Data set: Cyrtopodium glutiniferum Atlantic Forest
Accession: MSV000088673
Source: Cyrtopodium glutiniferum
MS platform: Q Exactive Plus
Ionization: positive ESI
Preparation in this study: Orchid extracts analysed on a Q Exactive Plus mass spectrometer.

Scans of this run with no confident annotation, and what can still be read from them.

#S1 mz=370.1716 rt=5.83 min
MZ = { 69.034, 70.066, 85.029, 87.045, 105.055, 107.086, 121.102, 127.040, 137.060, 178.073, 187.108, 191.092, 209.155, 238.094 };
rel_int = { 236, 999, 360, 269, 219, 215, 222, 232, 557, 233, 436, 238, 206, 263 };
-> Ion formula probably C14H28NO10+. A better scan would help confirm this. Confidence 0.89.
Annotated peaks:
  69.034 C4H5O+
  85.029 C4H5O2+
  87.045 C4H7O2+
  105.055 C4H9O3+
  107.086 C8H11+
  121.102 C9H13+
  127.040 C6H7O3+
  137.060 C8H9O2+
  191.092 C8H15O5+
  209.155 C13H21O2+
  238.094 C8H16NO7+

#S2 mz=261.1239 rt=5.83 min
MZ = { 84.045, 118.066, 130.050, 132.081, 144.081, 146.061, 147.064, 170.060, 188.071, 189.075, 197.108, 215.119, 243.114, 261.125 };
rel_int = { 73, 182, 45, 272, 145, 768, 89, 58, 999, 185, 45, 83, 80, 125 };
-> [M+H]+ of C14H16N2O3; a weak lead is 3-(1H-indol-3-yl)-2-(2-oxopropylamino)propanoic acid, CC(=O)CNC(Cc1c[nH]c2ccccc12)C(=O)O or something close to it. Class: Indoles and derivatives. Confidence 0.52.
Structure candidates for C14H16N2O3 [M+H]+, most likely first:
  3-(1H-indol-3-yl)-2-(2-oxopropylamino)propanoic acid, CC(=O)CNC(Cc1c[nH]c2ccccc12)C(=O)O: 0.44
  CC(C=O)NC(Cc1c[nH]c2ccccc12)C(=O)O: 0.04
  not listed: 0.52
Annotated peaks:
  84.045 C4H6NO+
  118.066 C8H8N+
  130.050 C5H8NO3+
  132.081 C9H10N+
  144.081 C10H10N+
  146.061 C9H8NO+
  170.060 C11H8NO+ (loss of C3H9NO2)
  188.071 C11H10NO2+ (loss of C3H7NO)
  197.108 C13H13N2+ (loss of CH2O2 + H2O)
  215.119 C13H15N2O+ (loss of CH2O2)
  243.114 C14H15N2O2+ (loss of H2O)
  261.125 precursor

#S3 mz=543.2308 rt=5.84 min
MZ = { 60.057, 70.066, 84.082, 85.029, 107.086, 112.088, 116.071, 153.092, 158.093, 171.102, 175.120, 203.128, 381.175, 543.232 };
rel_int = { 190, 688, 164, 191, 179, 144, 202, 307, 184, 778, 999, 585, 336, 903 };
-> Fragments with one fitting formula: 171.102 C9H15O3+, 158.093 C6H12N3O2+, 116.071 C5H10NO2+, 112.088 C5H10N3+, 107.086 C8H11+, 85.029 C4H5O2+, 84.082 C5H10N+, 70.066 C4H8N+. No confident formula. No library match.

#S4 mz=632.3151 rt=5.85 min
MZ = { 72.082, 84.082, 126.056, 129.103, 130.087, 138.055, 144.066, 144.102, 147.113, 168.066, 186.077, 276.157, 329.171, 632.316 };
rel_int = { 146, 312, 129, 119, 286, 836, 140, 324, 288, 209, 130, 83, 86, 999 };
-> Ion C27H46N5O12+, likely [M+H]+ of C27H45N5O12; structure open. Class: Carboxylic acids and derivatives. Confidence 0.77.
Annotated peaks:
  72.082 C4H10N+
  84.082 C5H10N+
  126.056 C6H8NO2+
  129.103 C6H13N2O+
  130.087 C6H12NO2+
  138.055 C7H8NO2+
  144.066 C6H10NO3+
  144.102 C7H14NO2+
  147.113 C6H15N2O2+
  168.066 C8H10NO3+
  186.077 C8H12NO4+
  276.157 C11H22N3O5+
  632.316 precursor

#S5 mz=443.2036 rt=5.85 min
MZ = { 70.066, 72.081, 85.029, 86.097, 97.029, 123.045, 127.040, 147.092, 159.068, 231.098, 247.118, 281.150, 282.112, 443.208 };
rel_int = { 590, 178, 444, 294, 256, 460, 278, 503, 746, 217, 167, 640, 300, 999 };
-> Fragments with one fitting formula: 147.092 C9H11N2+, 127.040 C6H7O3+, 123.045 C7H7O2+, 97.029 C5H5O2+, 86.097 C5H12N+, 85.029 C4H5O2+, 72.081 C4H10N+. No confident formula. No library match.

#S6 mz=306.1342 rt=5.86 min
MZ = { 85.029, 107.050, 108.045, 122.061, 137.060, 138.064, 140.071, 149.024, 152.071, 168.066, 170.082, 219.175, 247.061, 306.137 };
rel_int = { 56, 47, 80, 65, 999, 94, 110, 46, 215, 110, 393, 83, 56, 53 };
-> Ion C16H20NO5+, likely [M+H]+ of C16H19NO5; structure open. Confidence 0.84.
Annotated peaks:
  85.029 C4H5O2+
  107.050 C7H7O+
  108.045 C6H6NO+
  122.061 C7H8NO+
  137.060 C8H9O2+
  140.071 C7H10NO2+
  149.024 C8H5O3+
  152.071 C8H10NO2+
  168.066 C8H10NO3+
  170.082 C8H12NO3+
  247.061 C13H11O5+ (loss of C3H9N)
  306.137 precursor

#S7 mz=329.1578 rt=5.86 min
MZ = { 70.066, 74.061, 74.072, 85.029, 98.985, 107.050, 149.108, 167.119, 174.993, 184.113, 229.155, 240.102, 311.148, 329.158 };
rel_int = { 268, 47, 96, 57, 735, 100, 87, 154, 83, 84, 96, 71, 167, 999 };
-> Ion formula probably C12H21N6O5+. The call may need more than this one scan. Confidence 0.69.
Annotated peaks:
  70.066 C4H8N+
  74.061 C3H8NO+
  85.029 C4H5O2+
  107.050 C7H7O+
  149.108 C9H13N2+
  167.119 C9H15N2O+
  311.148 C12H19N6O4+ (loss of H2O)
  329.158 precursor

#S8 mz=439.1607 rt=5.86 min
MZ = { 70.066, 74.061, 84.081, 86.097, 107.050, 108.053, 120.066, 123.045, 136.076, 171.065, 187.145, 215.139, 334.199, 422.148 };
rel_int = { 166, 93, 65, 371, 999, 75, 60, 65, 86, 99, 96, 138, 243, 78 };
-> Fragments with one fitting formula: 136.076 C8H10NO+, 123.045 C7H7O2+, 120.066 C4H10NO3+, 107.050 C7H7O+, 86.097 C5H12N+, 84.081 C5H10N+, 74.061 C3H8NO+. No confident formula. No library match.

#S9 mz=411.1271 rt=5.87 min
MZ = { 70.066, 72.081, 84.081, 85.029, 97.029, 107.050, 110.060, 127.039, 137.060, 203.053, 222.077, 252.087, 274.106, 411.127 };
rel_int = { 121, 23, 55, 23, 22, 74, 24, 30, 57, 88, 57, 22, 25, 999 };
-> Fragments with one fitting formula: 127.039 C6H7O3+, 110.060 C6H8NO+, 107.050 C7H7O+, 97.029 C5H5O2+, 85.029 C4H5O2+, 84.081 C5H10N+, 72.081 C4H10N+. No confident formula. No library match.

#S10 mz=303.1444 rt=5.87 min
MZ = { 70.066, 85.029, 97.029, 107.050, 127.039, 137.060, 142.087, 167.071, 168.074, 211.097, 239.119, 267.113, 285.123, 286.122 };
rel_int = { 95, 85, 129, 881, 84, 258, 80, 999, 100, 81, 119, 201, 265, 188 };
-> Ranked ion formulas (unconfirmed): C14H23O7+ 0.71. If right, neutral C14H22O7, [M+H]+. If C14H23O7+: fragments: 167.071 C9H11O3+, 137.060 C8H9O2+, 127.039 C6H7O3+, 107.050 C7H7O+, 97.029 C5H5O2+, 85.029 C4H5O2+. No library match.

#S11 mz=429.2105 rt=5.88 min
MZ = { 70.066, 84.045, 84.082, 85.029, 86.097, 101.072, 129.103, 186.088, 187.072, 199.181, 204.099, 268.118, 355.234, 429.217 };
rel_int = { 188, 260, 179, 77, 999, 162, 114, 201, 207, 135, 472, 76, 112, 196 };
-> Fragments with one fitting formula: 129.103 C6H13N2O+, 101.072 C4H9N2O+, 86.097 C5H12N+, 85.029 C4H5O2+, 84.082 C5H10N+, 84.045 C4H6NO+. No confident formula. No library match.

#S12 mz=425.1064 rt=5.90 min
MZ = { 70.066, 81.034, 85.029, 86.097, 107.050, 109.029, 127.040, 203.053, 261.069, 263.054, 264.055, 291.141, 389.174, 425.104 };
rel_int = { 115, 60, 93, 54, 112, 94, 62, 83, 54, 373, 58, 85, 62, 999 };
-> Mass differences fit C6H10O5 to 263.054. Fragments with one fitting formula: 109.029 C6H5O2+, 107.050 C7H7O+, 86.097 C5H12N+, 85.029 C4H5O2+, 81.034 C5H5O+, 70.066 C4H8N+. No confident formula. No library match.

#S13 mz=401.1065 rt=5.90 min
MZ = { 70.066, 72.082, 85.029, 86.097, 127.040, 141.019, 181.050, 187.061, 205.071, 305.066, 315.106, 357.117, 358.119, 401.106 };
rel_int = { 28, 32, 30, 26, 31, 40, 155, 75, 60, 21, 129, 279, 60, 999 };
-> Mass differences fit CO2 to 357.117, C3H2O3 to 315.106. Fragments with one fitting formula: 127.040 C6H7O3+, 86.097 C5H12N+, 72.082 C4H10N+. No confident formula. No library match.

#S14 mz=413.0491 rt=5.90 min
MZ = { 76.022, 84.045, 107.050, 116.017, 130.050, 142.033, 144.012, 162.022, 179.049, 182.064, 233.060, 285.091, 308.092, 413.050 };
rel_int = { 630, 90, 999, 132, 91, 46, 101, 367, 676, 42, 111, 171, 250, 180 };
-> Fragments with one fitting formula: 130.050 C5H8NO3+, 107.050 C7H7O+, 84.045 C4H6NO+. No confident formula. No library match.

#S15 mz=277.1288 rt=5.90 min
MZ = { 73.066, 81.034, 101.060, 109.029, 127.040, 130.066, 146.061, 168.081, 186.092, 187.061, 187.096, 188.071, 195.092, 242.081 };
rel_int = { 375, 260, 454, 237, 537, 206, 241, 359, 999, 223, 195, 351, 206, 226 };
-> Fragments with one fitting formula: 130.066 C9H8N+, 127.040 C6H7O3+, 101.060 C5H9O2+, 81.034 C5H5O+, 73.066 C4H9O+. No confident formula. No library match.
